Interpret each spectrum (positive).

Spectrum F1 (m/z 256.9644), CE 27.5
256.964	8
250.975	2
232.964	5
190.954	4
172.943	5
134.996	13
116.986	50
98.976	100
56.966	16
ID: Likely inorganic or metal-containing ion. Estimated probability 0.80.

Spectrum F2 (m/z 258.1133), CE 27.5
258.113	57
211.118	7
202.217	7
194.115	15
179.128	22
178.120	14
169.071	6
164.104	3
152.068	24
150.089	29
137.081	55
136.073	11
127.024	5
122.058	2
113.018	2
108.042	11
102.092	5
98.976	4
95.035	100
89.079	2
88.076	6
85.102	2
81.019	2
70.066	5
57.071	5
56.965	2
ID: By mass alone: 102.092 C5H12NO+, 95.035 C3H3N4+, 88.076 C4H10NO+, 70.066 C4H8N+.

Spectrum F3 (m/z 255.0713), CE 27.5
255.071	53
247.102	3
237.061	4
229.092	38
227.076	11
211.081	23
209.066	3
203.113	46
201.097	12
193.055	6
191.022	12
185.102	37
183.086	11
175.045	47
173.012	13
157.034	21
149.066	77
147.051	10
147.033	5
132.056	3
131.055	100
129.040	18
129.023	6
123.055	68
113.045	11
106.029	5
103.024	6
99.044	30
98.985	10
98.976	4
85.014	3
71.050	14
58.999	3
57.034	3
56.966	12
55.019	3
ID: Precursor loses CO to 227.076, CO2 to 211.081. By mass alone: 123.055 C6H7N2O+.

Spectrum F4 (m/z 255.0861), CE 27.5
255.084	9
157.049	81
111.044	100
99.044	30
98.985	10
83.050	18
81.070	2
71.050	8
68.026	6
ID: Ion formula probably C12H15O6+. Estimated probability 0.79.
Annotated peaks: 255.084 precursor | 157.049 C7H9O4+ (C5H6O2 lost) | 111.044 C6H7O2+ (C6H8O4 lost) | 99.044 C5H7O2+ (C7H8O4 lost) | 83.050 C5H7O+ (C7H8O5 lost) | 71.050 C4H7O+ (C8H8O5 lost)
Candidates for C12H14O6 [M+H]+, with the chance of each: 11% C=CC(=O)OC1COC2C(OC(=O)C=C)COC12 | 89% other

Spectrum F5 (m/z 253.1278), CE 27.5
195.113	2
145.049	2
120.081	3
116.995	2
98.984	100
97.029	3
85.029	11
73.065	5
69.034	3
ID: By mass alone: 85.029 C4H5O2+, 73.065 C4H9O+.

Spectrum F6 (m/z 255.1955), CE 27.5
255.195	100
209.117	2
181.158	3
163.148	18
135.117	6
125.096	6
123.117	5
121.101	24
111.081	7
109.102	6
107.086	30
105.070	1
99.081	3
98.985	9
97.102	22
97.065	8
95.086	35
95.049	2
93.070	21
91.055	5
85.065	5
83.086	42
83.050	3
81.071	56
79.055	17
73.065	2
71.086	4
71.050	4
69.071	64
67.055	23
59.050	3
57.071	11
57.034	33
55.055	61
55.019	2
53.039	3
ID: Tentatively 14-methoxy-14-oxotetradecanoic acid, COC(=O)CCCCCCCCCCCCC(=O)O or a related isomer (C15H28O4, [M+H-H2O]+). Estimated probability 0.51.
Annotated peaks: 255.195 precursor | 181.158 C12H21O+ (C3H6O2 lost) | 163.148 C12H19+ (C3H8O3 lost) | 135.117 C10H15+ (C5H12O3 lost) | 125.096 C8H13O+ (C7H14O2 lost) | 123.117 C9H15+ (C6H12O3 lost) | 121.101 C9H13+ (C6H14O3 lost) | 111.081 C7H11O+ (C8H16O2 lost) | 109.102 C8H13+ (C7H14O3 lost) | 107.086 C8H11+ (C7H16O3 lost) | 99.081 C6H11O+ (C9H16O2 lost) | 97.102 C7H13+ (C8H14O3 lost) | 97.065 C6H9O+ (C9H18O2 lost) | 95.086 C7H11+ (C8H16O3 lost) | 93.070 C7H9+ (C8H18O3 lost) | 91.055 C7H7+ (C8H20O3 lost) | 85.065 C5H9O+ (C10H18O2 lost) | 83.086 C6H11+ (C9H16O3 lost) | 83.050 C5H7O+ (C10H20O2 lost) | 81.071 C6H9+ (C9H18O3 lost) | 79.055 C6H7+ (C9H20O3 lost) | 71.086 C5H11+ (C10H16O3 lost) | 71.050 C4H7O+ (C11H20O2 lost) | 69.071 C5H9+ (C10H18O3 lost) | 67.055 C5H7+ (C10H20O3 lost) | 59.050 C3H7O+ (C12H20O2 lost) | 57.071 C4H9+ (C11H18O3 lost) | 57.034 C3H5O+ (C12H22O2 lost) | 55.055 C4H7+ | 53.039 C4H5+
Candidates for C15H28O4 [M+H-H2O]+, with the chance of each: 37% 14-methoxy-14-oxotetradecanoic acid, COC(=O)CCCCCCCCCCCCC(=O)O | 63% other

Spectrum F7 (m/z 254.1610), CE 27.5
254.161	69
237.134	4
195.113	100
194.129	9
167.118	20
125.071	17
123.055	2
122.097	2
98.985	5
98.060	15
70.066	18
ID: Tentatively Verpacamide A, NC(N)=NCCCC1NC(=O)C2CCCN2C1=O or a related isomer (C11H19N5O2, [M+H]+). Estimated probability 0.59.
Annotated peaks: 254.161 precursor | 237.134 C11H17N4O2+ (NH3 lost) | 195.113 C10H15N2O2+ (CH5N3 lost) | 194.129 C10H16N3O+ (CH4N2O lost) | 167.118 C9H15N2O+ (C2H5N3O lost) | 125.071 C6H9N2O+ (C5H11N3O lost) | 98.060 C5H8NO+ (C6H12N4O lost) | 70.066 C4H8N+ (C7H12N4O2 lost)
Candidates for C11H19N5O2 [M+H]+, with the chance of each: 59% Verpacamide A, NC(N)=NCCCC1NC(=O)C2CCCN2C1=O | 41% other

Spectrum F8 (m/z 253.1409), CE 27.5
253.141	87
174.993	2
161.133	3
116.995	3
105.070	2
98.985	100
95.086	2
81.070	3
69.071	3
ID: Likely formula C12H22O4 ([M+Na]+, ion C12H22NaO4+). Estimated probability 0.78.

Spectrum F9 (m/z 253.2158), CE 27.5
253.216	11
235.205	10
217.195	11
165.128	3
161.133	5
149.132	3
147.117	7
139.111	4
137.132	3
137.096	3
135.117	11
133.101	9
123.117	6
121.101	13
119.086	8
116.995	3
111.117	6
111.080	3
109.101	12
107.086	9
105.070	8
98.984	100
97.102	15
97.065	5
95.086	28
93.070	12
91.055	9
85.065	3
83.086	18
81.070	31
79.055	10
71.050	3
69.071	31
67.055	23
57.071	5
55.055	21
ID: The ion is C16H29O2+. Estimated probability 1.00.
Annotated peaks: 253.216 precursor | 235.205 C16H27O+ (H2O lost) | 217.195 C16H25+ (2 H2O lost) | 135.117 C10H15+ (C6H14O2 lost) | 133.101 C10H13+ (C6H16O2 lost) | 123.117 C9H15+ (C7H14O2 lost) | 121.101 C9H13+ (C7H16O2 lost) | 119.086 C9H11+ (C7H18O2 lost) | 111.117 C8H15+ (C8H14O2 lost) | 109.101 C8H13+ (C8H16O2 lost) | 107.086 C8H11+ (C8H18O2 lost) | 105.070 C8H9+ (C8H20O2 lost) | 97.102 C7H13+ (C9H16O2 lost) | 97.065 C6H9O+ (C10H20O lost) | 95.086 C7H11+ (C9H18O2 lost) | 93.070 C7H9+ (C9H20O2 lost) | 91.055 C7H7+ (C9H22O2 lost) | 83.086 C6H11+ (C10H18O2 lost) | 81.070 C6H9+ (C10H20O2 lost) | 79.055 C6H7+ (C10H22O2 lost) | 69.071 C5H9+ (C11H20O2 lost) | 67.055 C5H7+ (C11H22O2 lost) | 57.071 C4H9+ (C12H20O2 lost) | 55.055 C4H7+ (C12H22O2 lost)

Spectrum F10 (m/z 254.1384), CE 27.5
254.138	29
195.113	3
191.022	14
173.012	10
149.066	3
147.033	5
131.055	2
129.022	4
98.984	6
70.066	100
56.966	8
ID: By mass alone: 70.066 C4H8N+. Formula candidates: C13H20NO4+ 0.24.

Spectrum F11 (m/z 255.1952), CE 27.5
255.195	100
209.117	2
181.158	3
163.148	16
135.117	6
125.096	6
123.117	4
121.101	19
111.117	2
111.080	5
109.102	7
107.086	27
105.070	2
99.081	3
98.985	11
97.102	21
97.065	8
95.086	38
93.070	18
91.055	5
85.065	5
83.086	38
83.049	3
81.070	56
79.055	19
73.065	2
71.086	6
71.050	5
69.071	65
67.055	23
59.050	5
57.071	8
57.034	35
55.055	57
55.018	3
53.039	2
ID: Tentatively 14-methoxy-14-oxotetradecanoic acid, COC(=O)CCCCCCCCCCCCC(=O)O or a related isomer (C15H28O4, [M+H-H2O]+). Estimated probability 0.51.
Annotated peaks: 255.195 precursor | 181.158 C12H21O+ (C3H6O2 lost) | 163.148 C12H19+ (C3H8O3 lost) | 135.117 C10H15+ (C5H12O3 lost) | 125.096 C8H13O+ (C7H14O2 lost) | 123.117 C9H15+ (C6H12O3 lost) | 121.101 C9H13+ (C6H14O3 lost) | 111.080 C7H11O+ (C8H16O2 lost) | 109.102 C8H13+ (C7H14O3 lost) | 107.086 C8H11+ (C7H16O3 lost) | 99.081 C6H11O+ (C9H16O2 lost) | 97.102 C7H13+ (C8H14O3 lost) | 97.065 C6H9O+ (C9H18O2 lost) | 95.086 C7H11+ (C8H16O3 lost) | 93.070 C7H9+ (C8H18O3 lost) | 91.055 C7H7+ (C8H20O3 lost) | 85.065 C5H9O+ (C10H18O2 lost) | 83.086 C6H11+ (C9H16O3 lost) | 83.049 C5H7O+ (C10H20O2 lost) | 81.070 C6H9+ (C9H18O3 lost) | 79.055 C6H7+ (C9H20O3 lost) | 71.086 C5H11+ (C10H16O3 lost) | 71.050 C4H7O+ (C11H20O2 lost) | 69.071 C5H9+ (C10H18O3 lost) | 67.055 C5H7+ (C10H20O3 lost) | 59.050 C3H7O+ (C12H20O2 lost) | 57.071 C4H9+ (C11H18O3 lost) | 57.034 C3H5O+ (C12H22O2 lost) | 55.055 C4H7+ | 55.018 C3H3O+
Candidates for C15H28O4 [M+H-H2O]+, with the chance of each: 37% 14-methoxy-14-oxotetradecanoic acid, COC(=O)CCCCCCCCCCCCC(=O)O | 63% other

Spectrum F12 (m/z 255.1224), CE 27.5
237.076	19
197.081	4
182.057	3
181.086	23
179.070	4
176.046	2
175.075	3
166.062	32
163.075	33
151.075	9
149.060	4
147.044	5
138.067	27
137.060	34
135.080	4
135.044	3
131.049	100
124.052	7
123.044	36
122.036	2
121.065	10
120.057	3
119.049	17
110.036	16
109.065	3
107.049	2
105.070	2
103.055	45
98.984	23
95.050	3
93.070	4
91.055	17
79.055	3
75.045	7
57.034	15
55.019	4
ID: Likely formula C13H18O5 ([M+H]+, ion C13H19O5+). Estimated probability 0.88.
Annotated peaks: 181.086 C10H13O3+ (C3H6O2 lost) | 179.070 C10H11O3+ (C3H8O2 lost) | 166.062 C9H10O3+• | 163.075 C10H11O2+ (C3H8O3 lost) | 151.075 C9H11O2+ (C4H8O3 lost) | 149.060 C9H9O2+ (C4H10O3 lost) | 138.067 C8H10O2+• | 137.060 C8H9O2+ (C5H10O3 lost) | 135.080 C9H11O+ (C4H8O4 lost) | 131.049 C9H7O+ (C4H12O4 lost) | 123.044 C7H7O2+ (C6H12O3 lost) | 121.065 C8H9O+ (C5H10O4 lost) | 119.049 C8H7O+ (C5H12O4 lost) | 110.036 C6H6O2+• | 103.055 C8H7+ (C5H12O5 lost) | 93.070 C7H9+ (C6H10O5 lost) | 91.055 C7H7+ (C6H12O5 lost) | 75.045 C3H7O2+ (C10H12O3 lost) | 57.034 C3H5O+ (C10H14O4 lost) | 55.019 C3H3O+

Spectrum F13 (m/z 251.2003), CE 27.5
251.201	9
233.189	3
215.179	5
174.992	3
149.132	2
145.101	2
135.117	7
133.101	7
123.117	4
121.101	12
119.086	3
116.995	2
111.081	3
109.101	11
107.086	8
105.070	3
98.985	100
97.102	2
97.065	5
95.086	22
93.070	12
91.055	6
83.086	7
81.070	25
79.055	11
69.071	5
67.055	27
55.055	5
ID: The ion is C16H27O2+. Estimated probability 1.00.
Annotated peaks: 251.201 precursor | 215.179 C16H23+ (2 H2O lost) | 135.117 C10H15+ (C6H12O2 lost) | 133.101 C10H13+ (C6H14O2 lost) | 121.101 C9H13+ (C7H14O2 lost) | 109.101 C8H13+ (C8H14O2 lost) | 107.086 C8H11+ (C8H16O2 lost) | 97.065 C6H9O+ (C10H18O lost) | 95.086 C7H11+ (C9H16O2 lost) | 93.070 C7H9+ (C9H18O2 lost) | 91.055 C7H7+ (C9H20O2 lost) | 83.086 C6H11+ (C10H16O2 lost) | 81.070 C6H9+ (C10H18O2 lost) | 79.055 C6H7+ (C10H20O2 lost) | 69.071 C5H9+ (C11H18O2 lost) | 67.055 C5H7+ (C11H20O2 lost) | 55.055 C4H7+ (C12H20O2 lost)

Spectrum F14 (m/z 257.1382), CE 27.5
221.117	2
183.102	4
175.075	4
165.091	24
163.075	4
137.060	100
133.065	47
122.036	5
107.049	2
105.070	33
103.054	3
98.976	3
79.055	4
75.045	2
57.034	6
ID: [M+H]+ of C13H20O5; best candidate, uncertain: 2-[4-(3-Hydroxypropyl)-2-methoxyphenoxy]-1,3-propanediol, COc1cc(CCCO)ccc1OC(CO)CO. Estimated probability 0.65.
Annotated peaks: 183.102 C10H15O3+ (C3H6O2 lost) | 165.091 C10H13O2+ (C3H8O3 lost) | 163.075 C10H11O2+ (C3H10O3 lost) | 137.060 C8H9O2+ (C5H12O3 lost) | 133.065 C9H9O+ (C4H12O4 lost) | 105.070 C8H9+ (C5H12O5 lost) | 57.034 C3H5O+
Candidates for C13H20O5 [M+H]+, with the chance of each: 65% 2-[4-(3-Hydroxypropyl)-2-methoxyphenoxy]-1,3-propanediol, COc1cc(CCCO)ccc1OC(CO)CO | 35% other

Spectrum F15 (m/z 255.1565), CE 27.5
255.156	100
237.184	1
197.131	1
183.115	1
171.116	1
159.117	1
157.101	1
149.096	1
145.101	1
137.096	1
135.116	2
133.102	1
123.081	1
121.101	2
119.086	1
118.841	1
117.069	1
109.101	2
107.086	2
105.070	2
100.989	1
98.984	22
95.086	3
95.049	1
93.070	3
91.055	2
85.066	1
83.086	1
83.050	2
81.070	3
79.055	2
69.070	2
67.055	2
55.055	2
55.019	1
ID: Likely formula C12H24O4 ([M+Na]+, ion C12H24NaO4+).

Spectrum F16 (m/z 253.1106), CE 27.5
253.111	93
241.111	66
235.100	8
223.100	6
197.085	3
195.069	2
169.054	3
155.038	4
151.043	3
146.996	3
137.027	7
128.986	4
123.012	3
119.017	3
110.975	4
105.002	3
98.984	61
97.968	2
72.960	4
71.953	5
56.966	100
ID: Likely calcium adduct ion: CaC12H21O3+. Estimated probability 0.58.

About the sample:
Species named by the depositors: Clematis chinensis
Instrument: Q Exactive
Study: Reference metabolome of Clematis chinensis, several tissues, redundant spectra removed
